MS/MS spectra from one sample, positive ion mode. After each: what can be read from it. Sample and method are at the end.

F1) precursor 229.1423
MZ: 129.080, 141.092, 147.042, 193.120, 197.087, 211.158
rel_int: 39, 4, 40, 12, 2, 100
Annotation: Composition C12H21O4+; not identified further. A better scan would help confirm this. Much of the strong signal is not assigned to this ion. Observed at 0.1 min.

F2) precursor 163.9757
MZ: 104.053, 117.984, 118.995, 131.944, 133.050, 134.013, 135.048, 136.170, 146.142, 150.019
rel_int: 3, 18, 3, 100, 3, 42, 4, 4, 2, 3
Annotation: Likely inorganic or metal-containing ion. A better scan would help confirm this. Observed at 0.1 min.

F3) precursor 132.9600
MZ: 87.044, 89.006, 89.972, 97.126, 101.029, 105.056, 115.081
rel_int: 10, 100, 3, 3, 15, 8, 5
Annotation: Likely inorganic or metal-containing ion. A better scan would help confirm this. Observed at 0.4 min.

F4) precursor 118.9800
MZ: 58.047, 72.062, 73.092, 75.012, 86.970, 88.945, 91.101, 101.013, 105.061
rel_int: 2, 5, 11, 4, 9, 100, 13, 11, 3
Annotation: Likely inorganic or metal-containing ion. A better scan would help confirm this. Observed at 0.5 min.

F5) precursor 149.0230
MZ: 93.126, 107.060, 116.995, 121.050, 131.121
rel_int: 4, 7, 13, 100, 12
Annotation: Ion formula probably C8H5O3+. A better scan would help confirm this. Much of the strong signal is not assigned to this ion. Observed at 0.9 min.

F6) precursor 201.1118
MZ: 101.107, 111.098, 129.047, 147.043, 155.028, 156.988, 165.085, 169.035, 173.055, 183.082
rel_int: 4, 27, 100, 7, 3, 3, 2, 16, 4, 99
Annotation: Ion formula probably C10H17O4+. A better scan would help confirm this. Much of the strong signal is not assigned to this ion. Observed at 0.9 min.

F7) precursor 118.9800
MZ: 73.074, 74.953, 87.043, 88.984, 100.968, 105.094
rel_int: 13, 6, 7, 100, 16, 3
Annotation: Likely inorganic or metal-containing ion. A better scan would help confirm this. Observed at 1.0 min.

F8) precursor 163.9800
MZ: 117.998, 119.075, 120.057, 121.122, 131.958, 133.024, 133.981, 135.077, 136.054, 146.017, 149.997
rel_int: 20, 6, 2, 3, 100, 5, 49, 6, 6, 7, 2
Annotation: Likely inorganic or metal-containing ion. A better scan would help confirm this. Observed at 1.1 min.

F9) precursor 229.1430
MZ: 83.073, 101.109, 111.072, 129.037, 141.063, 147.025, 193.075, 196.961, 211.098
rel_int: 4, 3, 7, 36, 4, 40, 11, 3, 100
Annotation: Ion formula probably C12H21O4+. A better scan would help confirm this. Much of the strong signal is not assigned to this ion. Observed at 1.2 min.

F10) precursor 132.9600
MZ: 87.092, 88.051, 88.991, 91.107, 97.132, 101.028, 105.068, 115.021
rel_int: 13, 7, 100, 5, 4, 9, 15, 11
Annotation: Likely inorganic or metal-containing ion. A better scan would help confirm this. Observed at 1.4 min.

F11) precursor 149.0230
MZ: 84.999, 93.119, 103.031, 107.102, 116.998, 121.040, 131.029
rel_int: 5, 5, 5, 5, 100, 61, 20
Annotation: Ion formula probably C8H5O3+. A better scan would help confirm this. Observed at 1.5 min.

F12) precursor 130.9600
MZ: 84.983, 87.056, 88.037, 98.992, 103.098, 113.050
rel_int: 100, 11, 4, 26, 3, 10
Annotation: Likely inorganic or metal-containing ion. A better scan would help confirm this. Observed at 1.5 min.

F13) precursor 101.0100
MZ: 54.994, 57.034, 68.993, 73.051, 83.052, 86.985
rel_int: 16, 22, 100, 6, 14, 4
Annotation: Likely inorganic or metal-containing ion. A better scan would help confirm this. Observed at 1.6 min.

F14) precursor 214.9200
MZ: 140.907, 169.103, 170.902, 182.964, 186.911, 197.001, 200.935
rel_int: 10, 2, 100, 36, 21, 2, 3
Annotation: Likely inorganic or metal-containing ion. Observed at 1.6 min.

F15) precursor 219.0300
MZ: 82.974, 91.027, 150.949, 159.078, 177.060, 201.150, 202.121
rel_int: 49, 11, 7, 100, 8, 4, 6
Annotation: Likely inorganic or metal-containing ion. A better scan would help confirm this. Observed at 1.8 min.

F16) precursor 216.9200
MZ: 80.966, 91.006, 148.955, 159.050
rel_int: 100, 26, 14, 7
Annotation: Likely inorganic or metal-containing ion. Observed at 1.8 min.

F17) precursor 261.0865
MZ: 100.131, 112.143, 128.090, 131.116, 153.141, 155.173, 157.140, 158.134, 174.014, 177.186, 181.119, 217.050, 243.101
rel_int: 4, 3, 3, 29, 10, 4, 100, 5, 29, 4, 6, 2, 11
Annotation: Composition C8H18N2NaO4S+; not identified further. A better scan would help confirm this. Much of the strong signal is not assigned to this ion. Observed at 1.8 min.

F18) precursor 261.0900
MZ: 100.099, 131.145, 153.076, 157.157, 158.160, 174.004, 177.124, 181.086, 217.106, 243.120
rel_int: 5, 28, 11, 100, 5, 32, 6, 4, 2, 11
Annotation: Composition C8H18N2NaO4S+; not identified further. A better scan would help confirm this. Much of the strong signal is not assigned to this ion. Observed at 1.9 min.

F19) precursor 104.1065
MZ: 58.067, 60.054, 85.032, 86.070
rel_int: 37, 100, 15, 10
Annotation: Ion formula probably C5H14NO+. A better scan would help confirm this. Much of the strong signal is not assigned to this ion. Observed at 1.9 min.

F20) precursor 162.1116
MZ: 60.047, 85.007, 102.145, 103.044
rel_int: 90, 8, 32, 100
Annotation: Composition C7H16NO3+; not identified further. A better scan would help confirm this. Much of the strong signal is not assigned to this ion. Observed at 1.9 min.

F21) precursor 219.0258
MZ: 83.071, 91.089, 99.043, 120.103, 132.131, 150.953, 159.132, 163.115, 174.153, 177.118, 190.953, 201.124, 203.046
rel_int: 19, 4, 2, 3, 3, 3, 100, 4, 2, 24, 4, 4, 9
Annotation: Likely inorganic or metal-containing ion. A better scan would help confirm this. Observed at 1.9 min.

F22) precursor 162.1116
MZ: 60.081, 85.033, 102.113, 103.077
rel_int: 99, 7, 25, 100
ann: C3H10N+ (C4H6O3 lost), -, -, C5H11O2+ (C2H5NO lost)
Annotation: Ion formula probably C7H16NO3+. A better scan would help confirm this. Observed at 1.9 min.

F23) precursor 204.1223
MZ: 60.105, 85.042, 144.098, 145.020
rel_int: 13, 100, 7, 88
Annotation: Composition C9H18NO4+; not identified further. A better scan would help confirm this. Much of the strong signal is not assigned to this ion. Observed at 2.0 min.

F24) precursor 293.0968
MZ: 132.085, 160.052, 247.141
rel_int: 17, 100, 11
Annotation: Composition C10H17N2O8+; not identified further. A better scan would help confirm this. Observed at 2.0 min.

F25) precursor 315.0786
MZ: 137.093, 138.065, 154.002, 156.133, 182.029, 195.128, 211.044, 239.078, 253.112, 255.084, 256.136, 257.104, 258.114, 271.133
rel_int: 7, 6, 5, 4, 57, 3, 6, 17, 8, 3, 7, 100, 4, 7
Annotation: Ion formula probably C10H16N2NaO8+. A better scan would help confirm this. Much of the strong signal is not assigned to this ion. Observed at 2.0 min.

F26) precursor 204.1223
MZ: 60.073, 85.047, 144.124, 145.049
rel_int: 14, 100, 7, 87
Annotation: Ion formula probably C9H18NO4+. A better scan would help confirm this. Much of the strong signal is not assigned to this ion. Observed at 2.2 min.

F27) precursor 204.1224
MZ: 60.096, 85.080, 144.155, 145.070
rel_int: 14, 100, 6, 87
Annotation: Composition C9H18NO4+; not identified further. A better scan would help confirm this. Much of the strong signal is not assigned to this ion. Observed at 2.2 min.

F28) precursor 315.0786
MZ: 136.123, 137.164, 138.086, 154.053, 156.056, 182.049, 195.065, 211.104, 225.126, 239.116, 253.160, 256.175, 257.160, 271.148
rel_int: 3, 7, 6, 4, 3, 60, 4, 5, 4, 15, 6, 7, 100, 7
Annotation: Ion formula probably C10H16N2NaO8+. A better scan would help confirm this. Much of the strong signal is not assigned to this ion. Observed at 2.5 min.

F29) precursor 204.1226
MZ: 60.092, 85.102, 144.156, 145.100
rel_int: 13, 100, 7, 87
ann: -, C6H13+ (C3H5NO4 lost), -, -
Annotation: Ion formula probably C9H18NO4+. A better scan would help confirm this. Observed at 2.9 min.

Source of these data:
Species: Homo sapiens
Mass spectrometer: LTQ Orbitrap Velos (Thermo Scientific)
Material: maternal plasma
Dataset: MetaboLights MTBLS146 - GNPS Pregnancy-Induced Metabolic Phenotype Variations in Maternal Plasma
